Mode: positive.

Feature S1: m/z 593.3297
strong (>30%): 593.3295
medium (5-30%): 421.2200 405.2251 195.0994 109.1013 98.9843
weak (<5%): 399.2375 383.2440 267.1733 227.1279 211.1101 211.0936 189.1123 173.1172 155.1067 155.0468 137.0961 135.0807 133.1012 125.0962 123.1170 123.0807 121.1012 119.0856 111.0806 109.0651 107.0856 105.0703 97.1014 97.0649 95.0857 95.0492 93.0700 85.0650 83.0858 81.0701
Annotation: Best ion formula, uncertain: C30H50NaO10+. Retention time: 615 s.
Peaks: 593.3295 C30H50NaO10+ (precursor) | 421.2200 C21H34NaO7+ (loss of C9H16O3) | 405.2251 C21H34NaO6+ (loss of C9H16O4) | 399.2375 C21H35O7+ (loss of C9H15NaO3) | 383.2440 C21H35O6+ | 227.1279 C12H19O4+ | 211.1101 C13H16NaO+ | 211.0936 C9H16NaO4+ | 195.0994 C9H16NaO3+ | 189.1123 C9H17O4+ | 173.1172 C9H17O3+ | 155.1067 C9H15O2+ | 155.0468 C9H8NaO+ | 137.0961 C9H13O+ | 135.0807 C9H11O+ | 133.1012 C10H13+ | 125.0962 C8H13O+ | 123.1170 C9H15+ | 123.0807 C8H11O+ | 121.1012 C9H13+ | 119.0856 C9H11+ | 111.0806 C7H11O+ | 109.1013 C8H13+ | 109.0651 C7H9O+ | 107.0856 C8H11+ | 105.0703 C8H9+ | 97.1014 C7H13+ | 97.0649 C6H9O+ | 95.0857 C7H11+ | 95.0492 C6H7O+ | 93.0700 C7H9+ | 85.0650 C5H9O+ | 83.0858 C6H11+ | 81.0701 C6H9+

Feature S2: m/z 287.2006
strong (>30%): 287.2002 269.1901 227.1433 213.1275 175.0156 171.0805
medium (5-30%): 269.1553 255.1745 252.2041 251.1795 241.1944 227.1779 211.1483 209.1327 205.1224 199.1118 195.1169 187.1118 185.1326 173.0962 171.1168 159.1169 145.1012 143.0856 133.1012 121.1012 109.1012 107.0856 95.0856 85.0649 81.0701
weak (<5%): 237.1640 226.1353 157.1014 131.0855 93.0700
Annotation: Ion C19H27O2+, likely [M+H]+ of C19H26O2; structure open. Estimated probability 0.85. Retention time: 616 s.
Possible structures for C19H26O2 [M+H]+ (probability): 19-Nor-4-hydroxyabieta-8,11,13-trien-7-one, CC(C)c1ccc2c(c1)C(=O)CC1C(C)(O)CCCC21C (15%) | none of these (85%)
Peaks: 287.2002 C19H27O2+ (precursor) | 269.1901 C19H25O+ (loss of H2O) | 255.1745 C18H23O+ (loss of CH4O) | 251.1795 C19H23+ (loss of 2 H2O) | 241.1944 C18H25+ (loss of CH2O2) | 237.1640 C18H21+ (loss of CH6O2) | 227.1433 C16H19O+ (loss of C3H8O) | 213.1275 C15H17O+ (loss of C4H10O) | 211.1483 C16H19+ (loss of C3H8O2) | 209.1327 C16H17+ (loss of C3H10O2) | 205.1224 C13H17O2+ (loss of C6H10) | 199.1118 C14H15O+ (loss of C5H12O) | 187.1118 C13H15O+ (loss of C6H12O) | 185.1326 C14H17+ (loss of C5H10O2) | 173.0962 C12H13O+ (loss of C7H14O) | 171.1168 C13H15+ (loss of C6H12O2) | 171.0805 C12H11O+ (loss of C7H16O) | 159.1169 C12H15+ (loss of C7H12O2) | 157.1014 C12H13+ (loss of C7H14O2) | 145.1012 C11H13+ (loss of C8H14O2) | 143.0856 C11H11+ (loss of C8H16O2) | 133.1012 C10H13+ (loss of C9H14O2) | 131.0855 C10H11+ (loss of C9H16O2) | 121.1012 C9H13+ (loss of C10H14O2) | 109.1012 C8H13+ (loss of C11H14O2) | 107.0856 C8H11+ (loss of C11H16O2) | 95.0856 C7H11+ (loss of C12H16O2) | 93.0700 C7H9+ (loss of C12H18O2) | 85.0649 C5H9O+ | 81.0701 C6H9+

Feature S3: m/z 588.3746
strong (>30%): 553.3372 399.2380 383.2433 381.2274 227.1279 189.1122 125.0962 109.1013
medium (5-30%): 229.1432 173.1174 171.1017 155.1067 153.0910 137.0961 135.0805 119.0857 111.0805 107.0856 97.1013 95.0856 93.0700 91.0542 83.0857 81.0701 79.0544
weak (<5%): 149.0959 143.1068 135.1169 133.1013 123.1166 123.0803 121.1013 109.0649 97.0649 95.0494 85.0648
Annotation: Best ion formula, uncertain: C30H54NO10+. Retention time: 616 s.
Peaks: 553.3372 C30H49O9+ (loss of H2O + NH3) | 399.2380 C21H35O7+ (loss of C9H19NO3) | 383.2433 C21H35O6+ | 381.2274 C21H33O6+ | 229.1432 C12H21O4+ | 227.1279 C12H19O4+ | 189.1122 C9H17O4+ | 173.1174 C9H17O3+ | 171.1017 C9H15O3+ | 155.1067 C9H15O2+ | 153.0910 C9H13O2+ | 143.1068 C8H15O2+ | 137.0961 C9H13O+ | 135.0805 C9H11O+ | 125.0962 C8H13O+ | 121.1013 C9H13+ | 119.0857 C9H11+ | 111.0805 C7H11O+ | 109.1013 C8H13+ | 107.0856 C8H11+ | 97.1013 C7H13+ | 95.0856 C7H11+ | 93.0700 C7H9+ | 91.0542 C7H7+ | 85.0648 C5H9O+ | 83.0857 C6H11+ | 81.0701 C6H9+ | 79.0544 C6H7+

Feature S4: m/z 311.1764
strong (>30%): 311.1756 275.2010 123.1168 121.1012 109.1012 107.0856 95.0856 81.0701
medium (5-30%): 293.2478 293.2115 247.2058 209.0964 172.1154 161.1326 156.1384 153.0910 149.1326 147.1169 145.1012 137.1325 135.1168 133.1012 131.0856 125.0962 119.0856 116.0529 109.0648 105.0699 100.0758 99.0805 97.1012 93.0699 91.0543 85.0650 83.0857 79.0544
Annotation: By mass alone: 161.1326 C12H17+, 156.1384 C9H18NO+, 153.0910 C9H13O2+, 149.1326 C11H17+, 147.1169 C11H15+, 145.1012 C11H13+, 137.1325 C10H17+, 135.1168 C10H15+, 133.1012 C10H13+, 131.0856 C10H11+, 125.0962 C8H13O+, 123.1168 C9H15+, 121.1012 C9H13+, 119.0856 C9H11+, 109.1012 C8H13+, 109.0648 C7H9O+, 107.0856 C8H11+, 105.0699 C8H9+, 100.0758 C5H10NO+, 99.0805 C6H11O+, 97.1012 C7H13+, 95.0856 C7H11+, 93.0699 C7H9+, 91.0543 C7H7+, 85.0650 C5H9O+, 83.0857 C6H11+, 81.0701 C6H9+, 79.0544 C6H7+. Retention time: 616 s.

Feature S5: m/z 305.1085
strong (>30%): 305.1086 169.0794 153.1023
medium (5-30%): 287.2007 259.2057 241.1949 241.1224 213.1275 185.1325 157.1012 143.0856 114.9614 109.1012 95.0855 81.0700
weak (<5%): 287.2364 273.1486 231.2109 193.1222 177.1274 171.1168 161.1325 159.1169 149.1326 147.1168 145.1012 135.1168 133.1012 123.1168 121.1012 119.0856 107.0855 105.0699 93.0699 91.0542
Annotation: [M+H]+ of C12H21N2O3PS; best candidate, uncertain: diazinon, CCOP(=S)(OCC)Oc1cc(C)nc(C(C)C)n1. This scan alone may not settle the call. Estimated probability 0.57. Retention time: 618 s.
Possible structures for C12H21N2O3PS [M+H]+ (probability): diazinon, CCOP(=S)(OCC)Oc1cc(C)nc(C(C)C)n1 (57%) | none of these (43%)
Peaks: 305.1086 C12H22N2O3PS+ (precursor) | 169.0794 C8H13N2S+ (loss of C4H9O3P) | 157.1012 C12H13+ (loss of H9N2O3PS) | 147.1168 C11H15+ (loss of CH7N2O3PS) | 143.0856 C11H11+ (loss of CH11N2O3PS) | 121.1012 C9H13+ (loss of C3H9N2O3PS) | 114.9614 H4O3PS+ (loss of C12H18N2) | 109.1012 C8H13+ (loss of C4H9N2O3PS) | 107.0855 C8H11+ (loss of C4H11N2O3PS) | 95.0855 C7H11+ | 81.0700 C6H9+

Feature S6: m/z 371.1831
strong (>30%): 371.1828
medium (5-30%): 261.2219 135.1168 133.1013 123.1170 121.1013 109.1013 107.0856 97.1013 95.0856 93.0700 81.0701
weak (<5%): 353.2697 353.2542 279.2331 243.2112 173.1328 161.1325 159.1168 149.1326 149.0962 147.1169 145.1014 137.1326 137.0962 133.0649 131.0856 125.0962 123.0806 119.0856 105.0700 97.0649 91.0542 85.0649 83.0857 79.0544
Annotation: Best ion formula, uncertain: C20H28NaO5+. Estimated probability 0.59. Retention time: 625 s.
Peaks: 371.1828 C20H28NaO5+ (precursor) | 243.2112 C18H27+ (loss of C2HNaO5) | 173.1328 C13H17+ (loss of C7H11NaO5) | 161.1325 C12H17+ | 159.1168 C12H15+ | 149.1326 C11H17+ | 149.0962 C10H13O+ | 147.1169 C11H15+ | 145.1014 C11H13+ | 137.1326 C10H17+ | 137.0962 C9H13O+ | 135.1168 C10H15+ | 133.1013 C10H13+ | 133.0649 C9H9O+ | 131.0856 C10H11+ | 125.0962 C8H13O+ | 123.1170 C9H15+ | 123.0806 C8H11O+ | 121.1013 C9H13+ | 119.0856 C9H11+ | 109.1013 C8H13+ | 107.0856 C8H11+ | 105.0700 C8H9+ | 97.1013 C7H13+ | 97.0649 C6H9O+ | 95.0856 C7H11+ | 93.0700 C7H9+ | 91.0542 C7H7+ | 85.0649 C5H9O+ | 83.0857 C6H11+ | 81.0701 C6H9+ | 79.0544 C6H7+

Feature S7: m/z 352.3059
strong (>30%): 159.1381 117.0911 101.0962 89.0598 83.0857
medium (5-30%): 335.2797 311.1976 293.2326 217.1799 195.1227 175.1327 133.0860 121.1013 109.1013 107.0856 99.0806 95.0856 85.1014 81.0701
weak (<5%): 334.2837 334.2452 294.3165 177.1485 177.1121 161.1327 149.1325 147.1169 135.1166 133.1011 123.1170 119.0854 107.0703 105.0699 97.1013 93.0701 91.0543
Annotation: Neutral losses: NH3 to 335.2797. By mass alone: 133.0860 C6H13O3+, 121.1013 C9H13+, 117.0911 C6H13O2+, 109.1013 C8H13+, 107.0856 C8H11+, 101.0962 C6H13O+, 99.0806 C6H11O+, 95.0856 C7H11+, 89.0598 C4H9O2+, 85.1014 C6H13+, 83.0857 C6H11+, 81.0701 C6H9+. Retention time: 628 s.

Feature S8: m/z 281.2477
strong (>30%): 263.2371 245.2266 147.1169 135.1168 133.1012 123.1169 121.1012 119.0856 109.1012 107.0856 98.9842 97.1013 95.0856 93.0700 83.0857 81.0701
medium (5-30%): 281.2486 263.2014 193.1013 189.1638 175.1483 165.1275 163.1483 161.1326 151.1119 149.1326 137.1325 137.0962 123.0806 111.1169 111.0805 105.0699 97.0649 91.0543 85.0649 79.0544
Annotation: Composition C18H33O2+; not identified further. Estimated probability 1.00. Retention time: 629 s.
Peaks: 281.2486 C18H33O2+ (precursor) | 263.2371 C18H31O+ (loss of H2O) | 245.2266 C18H29+ (loss of 2 H2O) | 165.1275 C11H17O+ (loss of C7H16O) | 163.1483 C12H19+ (loss of C6H14O2) | 151.1119 C10H15O+ (loss of C8H18O) | 149.1326 C11H17+ (loss of C7H16O2) | 147.1169 C11H15+ (loss of C7H18O2) | 137.1325 C10H17+ (loss of C8H16O2) | 137.0962 C9H13O+ (loss of C9H20O) | 135.1168 C10H15+ (loss of C8H18O2) | 133.1012 C10H13+ (loss of C8H20O2) | 123.1169 C9H15+ (loss of C9H18O2) | 123.0806 C8H11O+ (loss of C10H22O) | 121.1012 C9H13+ (loss of C9H20O2) | 119.0856 C9H11+ (loss of C9H22O2) | 111.1169 C8H15+ (loss of C10H18O2) | 111.0805 C7H11O+ (loss of C11H22O) | 109.1012 C8H13+ (loss of C10H20O2) | 107.0856 C8H11+ (loss of C10H22O2) | 105.0699 C8H9+ (loss of C10H24O2) | 97.1013 C7H13+ (loss of C11H20O2) | 97.0649 C6H9O+ (loss of C12H24O) | 95.0856 C7H11+ (loss of C11H22O2) | 93.0700 C7H9+ (loss of C11H24O2) | 91.0543 C7H7+ (loss of C11H26O2) | 85.0649 C5H9O+ (loss of C13H24O) | 83.0857 C6H11+ (loss of C12H22O2) | 81.0701 C6H9+ | 79.0544 C6H7+

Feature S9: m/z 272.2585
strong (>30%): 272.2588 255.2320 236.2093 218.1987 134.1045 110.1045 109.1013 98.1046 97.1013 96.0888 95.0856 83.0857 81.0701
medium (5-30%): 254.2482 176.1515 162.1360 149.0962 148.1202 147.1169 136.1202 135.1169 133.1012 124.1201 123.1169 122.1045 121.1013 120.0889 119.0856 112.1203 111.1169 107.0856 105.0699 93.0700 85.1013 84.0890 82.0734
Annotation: Composition C16H34NO2+; not identified further. Estimated probability 1.00. Retention time: 629 s.
Peaks: 272.2588 C16H34NO2+ (precursor) | 255.2320 C16H31O2+ (loss of NH3) | 254.2482 C16H32NO+ (loss of H2O) | 147.1169 C11H15+ (loss of C5H19NO2) | 135.1169 C10H15+ (loss of C6H19NO2) | 133.1012 C10H13+ (loss of C6H21NO2) | 123.1169 C9H15+ (loss of C7H19NO2) | 121.1013 C9H13+ (loss of C7H21NO2) | 119.0856 C9H11+ (loss of C7H23NO2) | 111.1169 C8H15+ (loss of C8H19NO2) | 109.1013 C8H13+ (loss of C8H21NO2) | 107.0856 C8H11+ (loss of C8H23NO2) | 105.0699 C8H9+ (loss of C8H25NO2) | 97.1013 C7H13+ (loss of C9H21NO2) | 95.0856 C7H11+ (loss of C9H23NO2) | 93.0700 C7H9+ (loss of C9H25NO2) | 85.1013 C6H13+ (loss of C10H21NO2) | 83.0857 C6H11+ (loss of C10H23NO2) | 81.0701 C6H9+ (loss of C10H25NO2)

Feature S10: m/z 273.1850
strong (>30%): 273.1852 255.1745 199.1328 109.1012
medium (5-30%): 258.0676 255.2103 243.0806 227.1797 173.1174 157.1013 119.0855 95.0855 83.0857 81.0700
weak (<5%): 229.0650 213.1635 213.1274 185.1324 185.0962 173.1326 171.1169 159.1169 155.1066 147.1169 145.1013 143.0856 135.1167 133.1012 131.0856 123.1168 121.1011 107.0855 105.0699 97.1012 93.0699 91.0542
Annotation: Composition C18H25O2+; not identified further. Estimated probability 1.00. Retention time: 633 s.
Peaks: 273.1852 C18H25O2+ (precursor) | 255.1745 C18H23O+ (loss of H2O) | 227.1797 C17H23+ (loss of CH2O2) | 213.1274 C15H17O+ (loss of C3H8O) | 185.0962 C13H13O+ (loss of C5H12O) | 171.1169 C13H15+ (loss of C5H10O2) | 159.1169 C12H15+ (loss of C6H10O2) | 157.1013 C12H13+ (loss of C6H12O2) | 147.1169 C11H15+ (loss of C7H10O2) | 145.1013 C11H13+ (loss of C7H12O2) | 143.0856 C11H11+ (loss of C7H14O2) | 133.1012 C10H13+ (loss of C8H12O2) | 121.1011 C9H13+ (loss of C9H12O2) | 119.0855 C9H11+ (loss of C9H14O2) | 109.1012 C8H13+ (loss of C10H12O2) | 107.0855 C8H11+ (loss of C10H14O2) | 105.0699 C8H9+ (loss of C10H16O2) | 97.1012 C7H13+ (loss of C11H12O2) | 95.0855 C7H11+ (loss of C11H14O2) | 93.0699 C7H9+ (loss of C11H16O2) | 83.0857 C6H11+ (loss of C12H14O2) | 81.0700 C6H9+ (loss of C12H16O2)

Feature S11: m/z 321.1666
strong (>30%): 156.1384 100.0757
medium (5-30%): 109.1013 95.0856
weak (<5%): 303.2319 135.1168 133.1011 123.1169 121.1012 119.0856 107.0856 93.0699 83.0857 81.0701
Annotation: Best ion formula, uncertain: C16H26NaO5+. This spectrum alone may not be enough to confirm it. Much of the strong signal is not assigned to this ion. Retention time: 636 s.

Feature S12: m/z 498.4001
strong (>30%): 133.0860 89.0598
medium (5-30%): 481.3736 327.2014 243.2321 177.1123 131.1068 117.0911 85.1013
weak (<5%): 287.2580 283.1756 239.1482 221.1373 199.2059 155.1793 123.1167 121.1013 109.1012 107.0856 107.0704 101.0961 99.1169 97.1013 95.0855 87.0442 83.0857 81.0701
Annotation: [M+NH4]+ of C25H52O8; a weak lead is CCCCCCCCCCCOCCOCCOCCOCCOCCOCCOCCO or something close to it. Estimated probability 0.54. Retention time: 637 s.
Possible structures for C25H52O8 [M+NH4]+ (probability): CCCCCCCCCCCOCCOCCOCCOCCOCCOCCOCCO (54%) | none of these (46%)
Peaks: 481.3736 C25H53O8+ (loss of NH3) | 327.2014 C14H31O8+ (loss of C11H25N) | 243.2321 C15H31O2+ | 177.1123 C8H17O4+ | 133.0860 C6H13O3+ | 131.1068 C7H15O2+ | 117.0911 C6H13O2+ | 109.1012 C8H13+ | 97.1013 C7H13+ | 95.0855 C7H11+ | 89.0598 C4H9O2+ | 87.0442 C4H7O2+ | 85.1013 C6H13+

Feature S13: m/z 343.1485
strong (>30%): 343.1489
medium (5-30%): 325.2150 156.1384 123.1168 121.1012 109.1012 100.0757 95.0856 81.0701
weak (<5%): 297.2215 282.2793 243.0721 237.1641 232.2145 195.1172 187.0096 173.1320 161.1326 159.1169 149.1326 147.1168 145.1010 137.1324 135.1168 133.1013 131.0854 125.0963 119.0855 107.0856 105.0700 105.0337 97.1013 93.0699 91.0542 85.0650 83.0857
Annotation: By mass alone: 161.1326 C12H17+, 159.1169 C12H15+, 156.1384 C9H18NO+, 149.1326 C11H17+, 147.1168 C11H15+, 145.1010 C11H13+, 137.1324 C10H17+, 135.1168 C10H15+, 133.1013 C10H13+, 131.0854 C10H11+, 125.0963 C8H13O+, 123.1168 C9H15+, 121.1012 C9H13+, 119.0855 C9H11+, 109.1012 C8H13+, 107.0856 C8H11+, 105.0700 C8H9+, 100.0757 C5H10NO+, 97.1013 C7H13+, 95.0856 C7H11+, 93.0699 C7H9+, 91.0542 C7H7+, 85.0650 C5H9O+, 83.0857 C6H11+, 81.0701 C6H9+. Retention time: 637 s.

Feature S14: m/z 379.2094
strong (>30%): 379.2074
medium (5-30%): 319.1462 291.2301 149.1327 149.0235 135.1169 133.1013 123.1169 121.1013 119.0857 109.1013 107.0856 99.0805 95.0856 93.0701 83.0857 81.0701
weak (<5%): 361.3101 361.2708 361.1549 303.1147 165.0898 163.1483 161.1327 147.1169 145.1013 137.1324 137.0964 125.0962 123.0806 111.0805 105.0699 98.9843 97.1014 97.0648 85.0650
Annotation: Best ion formula, uncertain: C19H32NaO6+. This spectrum alone may not be enough to confirm it. Estimated probability 0.63. Retention time: 645 s.
Peaks: 379.2074 C19H32NaO6+ (precursor) | 291.2301 C17H32NaO2+ (loss of C2O4) | 163.1483 C12H19+ | 161.1327 C12H17+ | 149.1327 C11H17+ | 149.0235 C8H5O3+ | 147.1169 C11H15+ | 145.1013 C11H13+ | 137.1324 C10H17+ | 137.0964 C9H13O+ | 135.1169 C10H15+ | 133.1013 C10H13+ | 125.0962 C8H13O+ | 123.1169 C9H15+ | 123.0806 C8H11O+ | 121.1013 C9H13+ | 119.0857 C9H11+ | 111.0805 C7H11O+ | 109.1013 C8H13+ | 107.0856 C8H11+ | 105.0699 C8H9+ | 99.0805 C6H11O+ | 97.1014 C7H13+ | 97.0648 C6H9O+ | 95.0856 C7H11+ | 93.0701 C7H9+ | 85.0650 C5H9O+ | 83.0857 C6H11+ | 81.0701 C6H9+

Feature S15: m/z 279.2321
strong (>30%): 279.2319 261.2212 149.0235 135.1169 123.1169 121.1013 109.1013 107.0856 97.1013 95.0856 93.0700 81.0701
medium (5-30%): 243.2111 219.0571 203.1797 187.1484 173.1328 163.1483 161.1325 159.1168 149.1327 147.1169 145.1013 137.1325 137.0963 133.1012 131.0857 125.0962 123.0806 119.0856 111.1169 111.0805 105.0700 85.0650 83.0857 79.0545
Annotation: Composition C18H31O2+; not identified further. Estimated probability 1.00. Retention time: 647 s.
Peaks: 279.2319 C18H31O2+ (precursor) | 261.2212 C18H29O+ (loss of H2O) | 243.2111 C18H27+ (loss of 2 H2O) | 203.1797 C15H23+ (loss of C3H8O2) | 163.1483 C12H19+ (loss of C6H12O2) | 161.1325 C12H17+ (loss of C6H14O2) | 149.1327 C11H17+ (loss of C7H14O2) | 147.1169 C11H15+ (loss of C7H16O2) | 145.1013 C11H13+ (loss of C7H18O2) | 137.1325 C10H17+ (loss of C8H14O2) | 137.0963 C9H13O+ (loss of C9H18O) | 135.1169 C10H15+ (loss of C8H16O2) | 133.1012 C10H13+ (loss of C8H18O2) | 131.0857 C10H11+ (loss of C8H20O2) | 125.0962 C8H13O+ (loss of C10H18O) | 123.1169 C9H15+ (loss of C9H16O2) | 123.0806 C8H11O+ (loss of C10H20O) | 121.1013 C9H13+ (loss of C9H18O2) | 119.0856 C9H11+ (loss of C9H20O2) | 111.1169 C8H15+ (loss of C10H16O2) | 111.0805 C7H11O+ (loss of C11H20O) | 109.1013 C8H13+ (loss of C10H18O2) | 107.0856 C8H11+ (loss of C10H20O2) | 105.0700 C8H9+ (loss of C10H22O2) | 97.1013 C7H13+ (loss of C11H18O2) | 95.0856 C7H11+ (loss of C11H20O2) | 93.0700 C7H9+ (loss of C11H22O2) | 85.0650 C5H9O+ (loss of C13H22O) | 83.0857 C6H11+ (loss of C12H20O2) | 81.0701 C6H9+ (loss of C12H22O2) | 79.0545 C6H7+

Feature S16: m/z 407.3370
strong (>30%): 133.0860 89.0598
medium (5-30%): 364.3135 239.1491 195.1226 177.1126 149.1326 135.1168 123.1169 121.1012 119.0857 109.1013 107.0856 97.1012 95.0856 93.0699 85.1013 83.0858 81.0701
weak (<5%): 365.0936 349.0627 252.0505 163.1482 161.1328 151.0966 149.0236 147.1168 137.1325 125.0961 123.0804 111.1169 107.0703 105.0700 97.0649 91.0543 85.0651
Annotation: [M+H]+ of C22H46O6; a weak lead is Laureth-5, CCCCCCCCCCCCOCCOCCOCCOCCOCCO or something close to it. Estimated probability 0.68. Retention time: 655 s.
Possible structures for C22H46O6 [M+H]+ (probability): Laureth-5, CCCCCCCCCCCCOCCOCCOCCOCCOCCO (18%) | none of these (82%)
Peaks: 239.1491 C10H23O6+ (loss of C12H24) | 195.1226 C8H19O5+ | 149.1326 C11H17+ | 147.1168 C11H15+ | 135.1168 C10H15+ | 125.0961 C8H13O+ | 123.1169 C9H15+ | 123.0804 C8H11O+ | 121.1012 C9H13+ | 119.0857 C9H11+ | 109.1013 C8H13+ | 107.0856 C8H11+ | 105.0700 C8H9+ | 97.1012 C7H13+ | 95.0856 C7H11+ | 93.0699 C7H9+ | 85.1013 C6H13+ | 83.0858 C6H11+ | 81.0701 C6H9+

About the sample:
Source given for the study: environmental samples
Acquired on: Q Exactive
Material: aerosol filter extract
Title: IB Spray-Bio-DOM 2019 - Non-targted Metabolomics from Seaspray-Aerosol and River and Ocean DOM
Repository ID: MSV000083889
